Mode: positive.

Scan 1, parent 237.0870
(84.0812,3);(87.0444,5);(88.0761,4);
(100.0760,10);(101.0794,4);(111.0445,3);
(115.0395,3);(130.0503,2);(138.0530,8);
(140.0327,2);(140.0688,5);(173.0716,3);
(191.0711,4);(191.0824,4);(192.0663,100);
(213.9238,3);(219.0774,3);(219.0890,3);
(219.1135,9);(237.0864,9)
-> Tentative composition C11H13N2O4+. A better scan would help confirm this. Collision energy 30.
Fragment ions: 237.0864 precursor; 192.0663 C10H10NO3+ (CH3NO lost); 191.0824 C10H11N2O2+ (CH2O2 lost); 100.0760 C5H10NO+; 87.0444 C4H7O2+

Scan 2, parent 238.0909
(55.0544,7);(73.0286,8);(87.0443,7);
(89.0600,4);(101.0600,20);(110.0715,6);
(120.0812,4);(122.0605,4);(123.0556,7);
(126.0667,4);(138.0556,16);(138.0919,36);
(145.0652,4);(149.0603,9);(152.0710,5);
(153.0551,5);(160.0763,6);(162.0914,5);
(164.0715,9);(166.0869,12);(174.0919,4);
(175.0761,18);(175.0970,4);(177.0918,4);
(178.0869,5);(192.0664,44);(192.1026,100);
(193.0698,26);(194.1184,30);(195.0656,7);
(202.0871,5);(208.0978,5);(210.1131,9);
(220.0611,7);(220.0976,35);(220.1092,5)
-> Losses from the precursor: CH3NO to 193.0698. By mass alone: 160.0763 C10H10NO+, 138.0919 C8H12NO+, 138.0556 C7H8NO2+, 110.0715 C5H8N3+, 101.0600 C5H9O2+, 87.0443 C4H7O2+, 73.0286 C3H5O2+, 55.0544 C4H7+. Collision energy 30.

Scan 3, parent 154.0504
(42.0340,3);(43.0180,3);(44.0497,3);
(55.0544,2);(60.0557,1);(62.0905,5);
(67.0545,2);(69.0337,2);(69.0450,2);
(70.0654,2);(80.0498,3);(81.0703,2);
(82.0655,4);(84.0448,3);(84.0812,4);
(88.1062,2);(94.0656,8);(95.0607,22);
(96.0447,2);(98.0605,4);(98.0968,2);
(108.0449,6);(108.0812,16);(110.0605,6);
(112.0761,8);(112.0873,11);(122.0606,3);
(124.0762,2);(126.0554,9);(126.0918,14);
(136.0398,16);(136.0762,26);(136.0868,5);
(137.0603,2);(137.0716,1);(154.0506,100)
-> Likely formula C7H7NO3 ([M+H]+, ion C7H8NO3+). Collision energy 40.

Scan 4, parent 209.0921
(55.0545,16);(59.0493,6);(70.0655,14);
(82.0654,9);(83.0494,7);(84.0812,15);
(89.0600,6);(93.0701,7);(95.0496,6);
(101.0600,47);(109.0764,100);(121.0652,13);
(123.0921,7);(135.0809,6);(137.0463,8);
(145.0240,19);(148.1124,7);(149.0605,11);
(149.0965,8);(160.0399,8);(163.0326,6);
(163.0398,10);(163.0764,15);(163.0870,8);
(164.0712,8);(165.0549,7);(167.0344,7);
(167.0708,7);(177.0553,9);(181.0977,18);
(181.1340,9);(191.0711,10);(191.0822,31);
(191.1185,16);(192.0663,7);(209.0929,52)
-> Likely formula C10H12N2O3 ([M+H]+, ion C10H13N2O3+). A better scan would help confirm this. Collision energy 30.
Fragment ions: 209.0929 precursor; 192.0663 C10H10NO3+ (NH3 lost); 191.0822 C10H11N2O2+ (H2O lost); 181.0977 C9H13N2O2+ (CO lost); 167.0708 C9H11O3+ (CH2N2 lost); 165.0549 C9H9O3+ (CH4N2 lost); 164.0712 C9H10NO2+ (CH3NO lost); 163.0870 C9H11N2O+ (CH2O2 lost); 163.0398 C9H7O3+ (CH6N2 lost); 160.0399 C9H6NO2+ (CH7NO lost); 149.0605 C9H9O2+ (CH4N2O lost); 135.0809 C9H11O+ (CH2N2O2 lost); 123.0921 C7H11N2+ (C3H2O3 lost); 121.0652 C8H9O+ (C2H4N2O2 lost); 109.0764 C6H9N2+; 101.0600 C5H9O2+; 95.0496 C6H7O+; 93.0701 C7H9+; 89.0600 C4H9O2+; 84.0812 C5H10N+; 83.0494 C5H7O+; 82.0654 C5H8N+; 70.0655 C4H8N+; 59.0493 C3H7O+; 55.0545 C4H7+

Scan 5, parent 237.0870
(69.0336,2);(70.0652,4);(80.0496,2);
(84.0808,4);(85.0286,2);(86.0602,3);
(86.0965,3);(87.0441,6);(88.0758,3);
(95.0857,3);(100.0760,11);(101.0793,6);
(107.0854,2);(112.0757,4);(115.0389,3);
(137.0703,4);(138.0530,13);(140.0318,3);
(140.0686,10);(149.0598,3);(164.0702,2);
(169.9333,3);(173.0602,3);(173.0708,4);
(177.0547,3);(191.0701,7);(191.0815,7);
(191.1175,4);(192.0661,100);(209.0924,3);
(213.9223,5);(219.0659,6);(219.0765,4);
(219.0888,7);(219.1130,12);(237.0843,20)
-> Tentative composition C11H13N2O4+. A better scan would help confirm this. Collision energy 30.
Fragment ions: 192.0661 C10H10NO3+ (CH3NO lost); 112.0757 C6H10NO+; 100.0760 C5H10NO+; 87.0441 C4H7O2+; 84.0808 C5H10N+

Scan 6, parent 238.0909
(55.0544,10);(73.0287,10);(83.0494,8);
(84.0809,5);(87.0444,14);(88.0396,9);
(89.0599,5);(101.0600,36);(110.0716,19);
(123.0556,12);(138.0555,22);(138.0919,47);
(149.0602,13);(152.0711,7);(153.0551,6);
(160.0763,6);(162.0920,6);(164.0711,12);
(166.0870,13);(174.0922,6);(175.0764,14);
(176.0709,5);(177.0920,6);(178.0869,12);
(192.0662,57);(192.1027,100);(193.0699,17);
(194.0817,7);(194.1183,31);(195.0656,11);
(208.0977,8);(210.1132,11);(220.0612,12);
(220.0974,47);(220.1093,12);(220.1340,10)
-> By mass alone: 160.0763 C10H10NO+, 152.0711 C8H10NO2+, 138.0919 C8H12NO+, 138.0555 C7H8NO2+, 110.0716 C5H8N3+, 101.0600 C5H9O2+, 89.0599 C4H9O2+, 88.0396 C3H6NO2+, 87.0444 C4H7O2+, 84.0809 C5H10N+, 83.0494 C5H7O+, 73.0287 C3H5O2+, 55.0544 C4H7+. Commonly read as 110.0716 (histidine immonium), though other structures fit. Collision energy 30.

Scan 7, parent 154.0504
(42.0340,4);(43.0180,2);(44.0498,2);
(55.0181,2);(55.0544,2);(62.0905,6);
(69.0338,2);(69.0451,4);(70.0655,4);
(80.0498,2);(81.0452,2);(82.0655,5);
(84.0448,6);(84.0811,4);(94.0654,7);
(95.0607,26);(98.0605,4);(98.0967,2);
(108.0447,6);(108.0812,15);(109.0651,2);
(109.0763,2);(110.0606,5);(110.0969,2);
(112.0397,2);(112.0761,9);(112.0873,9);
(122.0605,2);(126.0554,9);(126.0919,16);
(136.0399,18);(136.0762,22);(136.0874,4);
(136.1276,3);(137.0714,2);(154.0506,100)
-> Likely formula C7H7NO3 ([M+H]+, ion C7H8NO3+). Collision energy 40.

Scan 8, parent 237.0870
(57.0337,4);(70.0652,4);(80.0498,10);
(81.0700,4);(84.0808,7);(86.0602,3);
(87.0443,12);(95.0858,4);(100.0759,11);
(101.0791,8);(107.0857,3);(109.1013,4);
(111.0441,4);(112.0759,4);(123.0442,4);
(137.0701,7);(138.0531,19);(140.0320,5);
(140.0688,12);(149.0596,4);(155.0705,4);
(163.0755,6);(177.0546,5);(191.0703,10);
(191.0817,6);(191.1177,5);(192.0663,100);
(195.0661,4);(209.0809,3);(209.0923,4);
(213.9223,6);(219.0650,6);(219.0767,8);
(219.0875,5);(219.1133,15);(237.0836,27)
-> Tentative composition C11H13N2O4+. A better scan would help confirm this. Collision energy 30.
Fragment ions: 192.0663 C10H10NO3+ (CH3NO lost); 191.0817 C10H11N2O2+ (CH2O2 lost); 177.0546 C10H9O3+ (CH4N2O lost); 163.0755 C10H11O2+ (CH2N2O2 lost); 149.0596 C9H9O2+ (C2H4N2O2 lost); 109.1013 C8H13+; 100.0759 C5H10NO+; 95.0858 C7H11+; 87.0443 C4H7O2+; 84.0808 C5H10N+; 80.0498 C5H6N+; 57.0337 C3H5O+

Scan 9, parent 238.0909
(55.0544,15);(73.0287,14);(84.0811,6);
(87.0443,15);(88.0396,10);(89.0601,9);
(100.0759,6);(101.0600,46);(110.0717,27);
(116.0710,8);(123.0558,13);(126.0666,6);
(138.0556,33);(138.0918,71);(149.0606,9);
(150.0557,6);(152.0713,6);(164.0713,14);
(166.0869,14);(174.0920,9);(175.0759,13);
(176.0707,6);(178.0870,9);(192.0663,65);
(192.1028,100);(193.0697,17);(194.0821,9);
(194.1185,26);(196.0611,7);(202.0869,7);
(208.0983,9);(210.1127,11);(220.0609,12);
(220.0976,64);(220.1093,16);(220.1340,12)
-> By mass alone: 174.0920 C11H12NO+, 152.0713 C8H10NO2+, 138.0918 C8H12NO+, 138.0556 C7H8NO2+, 126.0666 C5H8N3O+, 116.0710 C5H10NO2+, 110.0717 C5H8N3+, 101.0600 C5H9O2+, 100.0759 C5H10NO+, 89.0601 C4H9O2+, 88.0396 C3H6NO2+, 87.0443 C4H7O2+, 84.0811 C5H10N+, 73.0287 C3H5O2+, 55.0544 C4H7+. Commonly read as 110.0717 (histidine immonium), though other structures fit. Collision energy 30.

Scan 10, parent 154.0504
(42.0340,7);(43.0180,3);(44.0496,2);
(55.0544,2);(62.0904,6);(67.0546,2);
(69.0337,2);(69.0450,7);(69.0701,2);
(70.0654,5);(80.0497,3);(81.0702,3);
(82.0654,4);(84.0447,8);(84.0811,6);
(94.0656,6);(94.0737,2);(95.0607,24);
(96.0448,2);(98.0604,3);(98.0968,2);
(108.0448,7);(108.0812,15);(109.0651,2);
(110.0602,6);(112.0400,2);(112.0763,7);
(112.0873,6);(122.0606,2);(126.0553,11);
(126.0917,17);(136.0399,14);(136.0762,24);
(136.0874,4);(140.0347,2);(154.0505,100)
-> Likely formula C7H7NO3 ([M+H]+, ion C7H8NO3+). Collision energy 40.

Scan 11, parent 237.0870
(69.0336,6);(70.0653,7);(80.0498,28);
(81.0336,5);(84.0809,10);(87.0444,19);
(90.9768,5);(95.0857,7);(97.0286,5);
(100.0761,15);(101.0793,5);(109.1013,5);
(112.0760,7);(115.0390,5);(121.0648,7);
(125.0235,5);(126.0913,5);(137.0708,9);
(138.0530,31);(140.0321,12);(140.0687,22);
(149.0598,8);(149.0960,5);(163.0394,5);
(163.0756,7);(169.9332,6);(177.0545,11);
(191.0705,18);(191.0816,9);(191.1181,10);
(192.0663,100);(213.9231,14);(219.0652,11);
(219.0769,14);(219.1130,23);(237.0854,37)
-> Tentative composition C11H13N2O4+. A better scan would help confirm this. Collision energy 30.
Fragment ions: 219.0769 C11H11N2O3+ (H2O lost); 192.0663 C10H10NO3+ (CH3NO lost); 191.0816 C10H11N2O2+ (CH2O2 lost); 163.0756 C10H11O2+ (CH2N2O2 lost); 163.0394 C9H7O3+ (C2H6N2O lost); 149.0960 C10H13O+ (CN2O3 lost); 149.0598 C9H9O2+ (C2H4N2O2 lost); 137.0708 C7H9N2O+; 125.0235 C6H5O3+; 121.0648 C8H9O+; 115.0390 C5H7O3+; 112.0760 C6H10NO+; 109.1013 C8H13+; 100.0761 C5H10NO+; 97.0286 C5H5O2+; 95.0857 C7H11+; 87.0444 C4H7O2+; 84.0809 C5H10N+; 81.0336 C5H5O+; 80.0498 C5H6N+; 70.0653 C4H8N+; 69.0336 C4H5O+

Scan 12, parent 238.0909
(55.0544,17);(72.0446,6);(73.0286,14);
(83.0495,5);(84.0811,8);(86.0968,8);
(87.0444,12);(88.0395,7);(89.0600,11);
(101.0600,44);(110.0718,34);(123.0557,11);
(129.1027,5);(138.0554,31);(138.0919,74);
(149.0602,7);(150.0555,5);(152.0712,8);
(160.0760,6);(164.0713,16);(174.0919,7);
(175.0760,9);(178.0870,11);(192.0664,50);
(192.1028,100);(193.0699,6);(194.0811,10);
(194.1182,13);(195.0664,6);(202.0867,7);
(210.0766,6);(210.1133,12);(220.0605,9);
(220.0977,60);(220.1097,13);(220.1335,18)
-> By mass alone: 174.0919 C11H12NO+, 152.0712 C8H10NO2+, 150.0555 C8H8NO2+, 138.0919 C8H12NO+, 138.0554 C7H8NO2+, 110.0718 C5H8N3+, 101.0600 C5H9O2+, 89.0600 C4H9O2+, 88.0395 C3H6NO2+, 87.0444 C4H7O2+, 86.0968 C5H12N+, 84.0811 C5H10N+, 83.0495 C5H7O+, 73.0286 C3H5O2+, 72.0446 C3H6NO+, 55.0544 C4H7+. Commonly read as 110.0718 (histidine immonium), though other structures fit. Collision energy 30.

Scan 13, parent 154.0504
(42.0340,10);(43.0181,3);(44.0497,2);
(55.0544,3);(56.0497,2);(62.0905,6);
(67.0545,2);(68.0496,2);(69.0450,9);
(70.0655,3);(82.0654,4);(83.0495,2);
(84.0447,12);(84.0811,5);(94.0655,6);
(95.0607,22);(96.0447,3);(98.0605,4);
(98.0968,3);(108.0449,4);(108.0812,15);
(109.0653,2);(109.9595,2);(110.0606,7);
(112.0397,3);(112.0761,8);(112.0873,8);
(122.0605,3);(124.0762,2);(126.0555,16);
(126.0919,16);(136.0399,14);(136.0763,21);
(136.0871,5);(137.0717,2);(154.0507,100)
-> Likely formula C7H7NO3 ([M+H]+, ion C7H8NO3+). Collision energy 40.

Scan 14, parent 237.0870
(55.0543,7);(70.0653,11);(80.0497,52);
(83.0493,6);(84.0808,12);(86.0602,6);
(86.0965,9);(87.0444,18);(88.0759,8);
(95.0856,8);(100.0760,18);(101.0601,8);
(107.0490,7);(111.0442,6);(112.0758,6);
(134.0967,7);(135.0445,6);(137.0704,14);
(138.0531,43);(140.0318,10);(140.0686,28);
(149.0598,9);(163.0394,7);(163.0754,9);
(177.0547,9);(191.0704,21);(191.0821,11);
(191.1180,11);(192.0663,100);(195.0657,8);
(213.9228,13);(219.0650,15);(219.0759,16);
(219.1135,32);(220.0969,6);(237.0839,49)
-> Tentative composition C11H13N2O4+. A better scan would help confirm this. Collision energy 30.
Fragment ions: 195.0657 C10H11O4+ (CH2N2 lost); 192.0663 C10H10NO3+ (CH3NO lost); 191.0821 C10H11N2O2+ (CH2O2 lost); 177.0547 C10H9O3+ (CH4N2O lost); 163.0754 C10H11O2+ (CH2N2O2 lost); 163.0394 C9H7O3+ (C2H6N2O lost); 149.0598 C9H9O2+ (C2H4N2O2 lost); 135.0445 C8H7O2+; 134.0967 C9H12N+; 112.0758 C6H10NO+; 111.0442 C6H7O2+; 107.0490 C7H7O+; 101.0601 C5H9O2+; 100.0760 C5H10NO+; 95.0856 C7H11+; 87.0444 C4H7O2+; 86.0602 C4H8NO+; 84.0808 C5H10N+; 83.0493 C5H7O+; 80.0497 C5H6N+; 70.0653 C4H8N+; 55.0543 C4H7+

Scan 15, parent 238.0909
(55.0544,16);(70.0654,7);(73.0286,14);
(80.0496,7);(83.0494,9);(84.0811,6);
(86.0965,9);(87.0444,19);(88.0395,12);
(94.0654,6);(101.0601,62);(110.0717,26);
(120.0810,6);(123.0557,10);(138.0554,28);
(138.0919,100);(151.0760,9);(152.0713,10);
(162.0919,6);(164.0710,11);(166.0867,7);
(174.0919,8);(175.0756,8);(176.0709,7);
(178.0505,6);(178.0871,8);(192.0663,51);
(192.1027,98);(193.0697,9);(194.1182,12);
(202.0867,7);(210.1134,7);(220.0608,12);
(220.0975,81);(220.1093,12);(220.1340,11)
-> By mass alone: 174.0919 C11H12NO+, 162.0919 C10H12NO+, 152.0713 C8H10NO2+, 138.0919 C8H12NO+, 138.0554 C7H8NO2+, 120.0810 C8H10N+, 110.0717 C5H8N3+, 101.0601 C5H9O2+, 94.0654 C6H8N+, 88.0395 C3H6NO2+, 87.0444 C4H7O2+, 86.0965 C5H12N+, 84.0811 C5H10N+, 83.0494 C5H7O+, 80.0496 C5H6N+, 73.0286 C3H5O2+, 70.0654 C4H8N+, 55.0544 C4H7+. Commonly read as 110.0717 (histidine immonium), though other structures fit. Collision energy 30.

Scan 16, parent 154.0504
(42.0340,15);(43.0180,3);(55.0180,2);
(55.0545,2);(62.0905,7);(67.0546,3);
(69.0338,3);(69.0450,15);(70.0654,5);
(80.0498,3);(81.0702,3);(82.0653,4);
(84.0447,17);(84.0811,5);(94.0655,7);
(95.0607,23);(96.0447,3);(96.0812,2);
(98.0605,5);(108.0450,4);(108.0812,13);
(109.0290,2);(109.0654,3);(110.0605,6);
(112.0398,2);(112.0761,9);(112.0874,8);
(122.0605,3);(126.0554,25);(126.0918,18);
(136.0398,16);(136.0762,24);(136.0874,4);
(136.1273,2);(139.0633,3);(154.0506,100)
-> Likely formula C7H7NO3 ([M+H]+, ion C7H8NO3+). Collision energy 40.

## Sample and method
Mass spectrometer: Thermo Orbitrap Exploris 480
Material: feces
Clinical group: healthy control
Extract: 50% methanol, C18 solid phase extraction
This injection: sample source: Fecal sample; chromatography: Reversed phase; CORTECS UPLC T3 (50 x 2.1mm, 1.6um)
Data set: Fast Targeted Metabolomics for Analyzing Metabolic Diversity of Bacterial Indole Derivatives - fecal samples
